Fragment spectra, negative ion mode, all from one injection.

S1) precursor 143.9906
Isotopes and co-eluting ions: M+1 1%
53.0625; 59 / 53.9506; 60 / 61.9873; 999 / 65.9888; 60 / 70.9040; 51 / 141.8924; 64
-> Reads as inorganic or metal-containing ion. Confidence 0.65. Eluted at 3.2 min. Energy setting: 30.

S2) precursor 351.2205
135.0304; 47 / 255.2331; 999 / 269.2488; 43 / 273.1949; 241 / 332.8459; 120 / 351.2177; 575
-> Tentative formulas, best first: C17H35O5S- 0.09. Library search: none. Eluted at 3.2 min. Energy setting: 30.

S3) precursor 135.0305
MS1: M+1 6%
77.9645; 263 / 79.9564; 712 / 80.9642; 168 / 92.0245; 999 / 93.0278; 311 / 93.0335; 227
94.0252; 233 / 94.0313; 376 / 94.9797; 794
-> Ion formula C5H3N4O-; adduct and structure open. Some main peaks are unassigned, so the spectrum may be mixed. Eluted at 3.2 min. Energy setting: 30.

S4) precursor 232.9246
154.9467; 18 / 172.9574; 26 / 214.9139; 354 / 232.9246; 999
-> Reads as inorganic or metal-containing ion. Confidence 0.80. Eluted at 3.2 min. Energy setting: 30.

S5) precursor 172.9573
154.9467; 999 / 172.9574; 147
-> Reads as inorganic or metal-containing ion. This scan alone may not settle the call. Confidence 0.78. Eluted at 3.2 min. Energy setting: 30.

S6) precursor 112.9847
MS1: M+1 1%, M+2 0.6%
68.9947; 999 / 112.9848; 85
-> Likely Trifluoroacetic acid, O=C(O)C(F)(F)F (C2HF3O2, [M-H]-). This scan alone may not settle the call. Confidence 0.77. Eluted at 3.2 min. Energy setting: 30.
Peak assignments: 112.9848: C2F3O2- (precursor); 68.9947: CF3- (loss of CO2)
Possible structures for C2HF3O2 [M-H]- (probability): 0.77 Trifluoroacetic acid, O=C(O)C(F)(F)F; 0.23 other

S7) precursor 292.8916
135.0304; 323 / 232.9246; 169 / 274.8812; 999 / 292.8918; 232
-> Best ion formula, uncertain: C5H3Cl2O8S-. Confidence 0.69. The spectrum may be mixed. Eluted at 3.2 min. Energy setting: 30.
Peak assignments: 292.8918: C5H3Cl2O8S- (precursor); 274.8812: C5HCl2O7S- (loss of H2O); 232.9246: C4H3Cl2O7- (loss of COS)

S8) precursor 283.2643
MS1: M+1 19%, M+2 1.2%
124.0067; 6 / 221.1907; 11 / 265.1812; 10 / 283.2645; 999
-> Best ion formula, uncertain: C18H35O2-. Eluted at 3.2 min. Energy setting: 30.

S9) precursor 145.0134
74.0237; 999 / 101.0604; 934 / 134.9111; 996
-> Best ion formula, uncertain: C5H5O5-. This scan alone may not settle the call. The spectrum may be mixed. Eluted at 3.3 min. Energy setting: 30.

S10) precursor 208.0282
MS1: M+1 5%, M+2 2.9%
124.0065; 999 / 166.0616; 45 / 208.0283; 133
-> Best ion formula, uncertain: C6H10NO5S-. Confidence 0.58. Eluted at 3.3 min. Energy setting: 30.
Peak assignments: 208.0283: C6H10NO5S- (precursor); 124.0065: C2H6NO3S- (loss of C4H4O2)
Possible structures for C6H11NO5S [M-H]- (probability): 0.13 2-(3-oxobutanoylamino)ethanesulfonic acid, CC(=O)CC(=O)NCCS(=O)(=O)O (in silico); 0.87 other

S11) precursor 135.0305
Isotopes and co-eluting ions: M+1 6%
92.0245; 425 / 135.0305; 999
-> Ion formula C5H3N4O-; adduct and structure open. This scan alone may not settle the call. Confidence 0.98. Eluted at 3.3 min. Energy setting: 30.
Peak assignments: 135.0305: C5H3N4O- (precursor); 92.0245: C4H2N3- (loss of HNCO)

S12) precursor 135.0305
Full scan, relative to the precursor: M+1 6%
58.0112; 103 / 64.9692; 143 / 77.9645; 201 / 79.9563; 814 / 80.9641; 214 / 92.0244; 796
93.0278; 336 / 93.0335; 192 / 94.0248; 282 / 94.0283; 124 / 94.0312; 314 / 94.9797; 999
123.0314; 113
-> Ion formula C5H3N4O-; adduct and structure open. Some main peaks are unassigned, so the spectrum may be mixed. Eluted at 3.3 min. Energy setting: 30.

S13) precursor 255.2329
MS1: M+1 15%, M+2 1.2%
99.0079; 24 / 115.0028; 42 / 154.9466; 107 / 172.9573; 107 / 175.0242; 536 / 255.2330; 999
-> Best ion formula, uncertain: C16H31O2-. This scan alone may not settle the call. Eluted at 3.3 min. Energy setting: 30.

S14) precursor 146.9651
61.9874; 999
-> Reads as inorganic or metal-containing ion. Confidence 0.65. Eluted at 3.3 min. Energy setting: 30.

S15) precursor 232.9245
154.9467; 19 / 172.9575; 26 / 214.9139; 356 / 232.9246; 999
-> Reads as inorganic or metal-containing ion. Confidence 0.80. Eluted at 3.3 min. Energy setting: 30.

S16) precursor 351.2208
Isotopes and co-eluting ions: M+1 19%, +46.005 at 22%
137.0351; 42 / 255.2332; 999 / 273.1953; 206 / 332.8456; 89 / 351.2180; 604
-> Tentative formulas, best first: C17H35O5S- 0.10. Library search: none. Eluted at 3.3 min. Energy setting: 30.

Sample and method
Organism or sample type: Mus musculus
MS platform: Thermo Q Exactive HF-X Orbitrap
Treatment: fasting 18 h
Genotype: hepatic Pptc7 knockout
Method: HILIC negative mode
Material: Liver
Extract: acetonitrile/methanol/water 4/4/2
Data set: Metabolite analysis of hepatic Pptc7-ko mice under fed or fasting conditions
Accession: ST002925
